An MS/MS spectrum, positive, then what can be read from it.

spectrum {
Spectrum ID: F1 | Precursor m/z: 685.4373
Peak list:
115.055; 0.7 <C9H7+>
682.578; 0.5
685.437; 100.0 <C42H63NaO4P+ precursor>
}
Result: [M+Na]+ of C42H63O4P; a weak lead is Tris(2,4-di-tert-butylphenyl)phosphate, CC(C)(C)c1ccc(OP(=O)(Oc2ccc(C(C)(C)C)cc2C(C)(C)C)Oc2ccc(C(C)(C)C)cc2C(C)(C)C)c(C(C)(C)C)c1 or something close to it. Likely class: Organic phosphoric acids and derivatives. Another ion of the same compound would help confirm this. Estimated probability 0.64. It comes off at 500 s.

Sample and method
Species named by the depositors: Skin microbe isolates
Acquired on: impact HD
Preparation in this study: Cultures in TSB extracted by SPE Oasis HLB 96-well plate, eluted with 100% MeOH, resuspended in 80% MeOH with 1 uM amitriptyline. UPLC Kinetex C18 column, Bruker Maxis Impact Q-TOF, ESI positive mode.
Sample: setting: human skin isolate; extract: SPE HLB, 100% MeOH elution; medium: TSB; material: culture extract of skin isolate
Data set: Human Skin Microbiome Isolates
Repository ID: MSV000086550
